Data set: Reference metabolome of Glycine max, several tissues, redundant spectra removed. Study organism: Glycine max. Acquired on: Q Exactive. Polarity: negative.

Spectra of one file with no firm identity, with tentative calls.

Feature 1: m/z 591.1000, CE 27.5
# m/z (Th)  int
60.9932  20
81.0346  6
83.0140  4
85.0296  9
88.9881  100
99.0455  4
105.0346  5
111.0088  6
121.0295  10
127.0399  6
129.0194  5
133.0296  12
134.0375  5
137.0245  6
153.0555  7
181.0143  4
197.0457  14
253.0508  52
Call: Best ion formula, uncertain: C26H23O16-. (p = 0.81).
Peaks: 60.9932 CHO3-; 81.0346 C5H5O-; 85.0296 C4H5O2-; 88.9881 C2HO4-; 99.0455 C5H7O2-; 105.0346 C7H5O-; 111.0088 C5H3O3-; 121.0295 C7H5O2-; 127.0399 C6H7O3-; 129.0194 C5H5O4-; 133.0296 C8H5O2-; 137.0245 C7H5O3-; 153.0555 C8H9O3-; 181.0143 C8H5O5-; 197.0457 C9H9O5-; 253.0508 C15H9O4-

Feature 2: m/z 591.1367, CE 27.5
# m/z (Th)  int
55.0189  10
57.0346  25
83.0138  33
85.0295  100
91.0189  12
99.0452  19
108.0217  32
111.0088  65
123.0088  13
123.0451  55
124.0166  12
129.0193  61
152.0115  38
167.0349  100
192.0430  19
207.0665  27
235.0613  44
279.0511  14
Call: C27H27O15-; most likely C27H28O15 as [M-H]-. No structure assigned. (p = 0.86).
Peaks: 55.0189 C3H3O-; 57.0346 C3H5O-; 83.0138 C4H3O2-; 85.0295 C4H5O2-; 99.0452 C5H7O2-; 108.0217 C6H4O2-•; 111.0088 C5H3O3-; 123.0451 C7H7O2-; 124.0166 C6H4O3-•; 129.0193 C5H5O4-; 152.0115 C7H4O4-•; 167.0349 C8H7O4-; 192.0430 C10H8O4-•; 207.0665 C11H11O4-; 235.0613 C12H11O5-; 279.0511 C13H11O7-

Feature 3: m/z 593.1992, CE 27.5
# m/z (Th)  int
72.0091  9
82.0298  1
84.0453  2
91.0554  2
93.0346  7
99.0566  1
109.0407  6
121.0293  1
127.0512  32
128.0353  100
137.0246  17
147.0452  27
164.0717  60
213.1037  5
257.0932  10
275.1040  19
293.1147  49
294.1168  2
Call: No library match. Tentative formulas, best first: C27H33N2O13- (97% of fragment height). If right, neutral C27H34N2O13, [M-H]-. Assuming C27H33N2O13-: main product ions: 293.1147 C14H17N2O5-, 275.1040 C14H15N2O4-, 257.0932 C14H13N2O3-, 213.1037 C13H13N2O-, 164.0717 C9H10NO2-, 147.0452 C9H7O2-, 137.0246 C7H5O3-, 128.0353 C5H6NO3-, 127.0512 C5H7N2O2-, 109.0407 C5H5N2O-, 93.0346 C6H5O-, 72.0091 C2H2NO2-.

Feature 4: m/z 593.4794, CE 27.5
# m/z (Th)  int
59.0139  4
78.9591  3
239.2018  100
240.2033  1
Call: Best ion formula, uncertain: C36H65O6-. (p = 0.60).
Peaks: 59.0139 C2H3O2-; 239.2018 C15H27O2-

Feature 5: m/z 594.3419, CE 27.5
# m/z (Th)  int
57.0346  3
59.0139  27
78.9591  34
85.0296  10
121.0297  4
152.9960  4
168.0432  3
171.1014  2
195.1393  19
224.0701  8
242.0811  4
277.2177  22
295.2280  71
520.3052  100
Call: A weak lead: LPC 18:2;O, C26H50NO8P, [M+CH3COO]-. (p = 0.85).
Peaks: 59.0139 C2H3O2-; 78.9591 O3P-; 85.0296 C4H5O2-; 121.0297 C7H5O2-; 152.9960 C3H6O5P-; 195.1393 C12H19O2-; 242.0811 C14H12NO3-; 277.2177 C18H29O2-; 295.2280 C18H31O3-; 520.3052 C25H47NO8P- loss of C3H6O2

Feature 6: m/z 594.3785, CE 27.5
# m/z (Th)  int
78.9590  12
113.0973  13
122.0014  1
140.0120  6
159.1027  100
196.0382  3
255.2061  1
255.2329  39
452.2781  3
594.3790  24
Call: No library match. Tentative formulas, best first: C29H57NO9P- (96% of fragment height). Assuming C29H57NO9P-: fragments: 255.2329 C16H31O2-, 159.1027 C8H15O3-, 140.0120 C2H7NO4P-, 113.0973 C7H13O-, 78.9590 O3P-.

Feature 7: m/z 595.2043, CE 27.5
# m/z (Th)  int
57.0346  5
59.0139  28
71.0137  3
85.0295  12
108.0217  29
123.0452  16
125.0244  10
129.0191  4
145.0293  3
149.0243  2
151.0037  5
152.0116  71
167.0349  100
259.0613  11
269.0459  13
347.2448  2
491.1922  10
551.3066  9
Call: C28H35O14-; most likely C28H36O14 as [M-H]-. No structure assigned. (p = 0.73).
Peaks: 57.0346 C3H5O-; 59.0139 C2H3O2-; 85.0295 C4H5O2-; 108.0217 C6H4O2-•; 123.0452 C7H7O2-; 125.0244 C6H5O3-; 152.0116 C7H4O4-•; 167.0349 C8H7O4-; 259.0613 C14H11O5-; 269.0459 C15H9O5-; 491.1922 C25H31O10-

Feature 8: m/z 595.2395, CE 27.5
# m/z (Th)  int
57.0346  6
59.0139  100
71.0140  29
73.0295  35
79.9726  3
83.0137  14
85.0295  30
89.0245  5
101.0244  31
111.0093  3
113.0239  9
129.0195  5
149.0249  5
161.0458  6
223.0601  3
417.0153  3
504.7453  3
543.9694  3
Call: Best ion formula, uncertain: C29H39O13-. (p = 0.80).
Peaks: 57.0346 C3H5O-; 59.0139 C2H3O2-; 71.0140 C3H3O2-; 73.0295 C3H5O2-; 83.0137 C4H3O2-; 85.0295 C4H5O2-; 89.0245 C3H5O3-; 101.0244 C4H5O3-; 113.0239 C5H5O3-; 129.0195 C5H5O4-; 149.0249 C8H5O3-; 161.0458 C6H9O5-
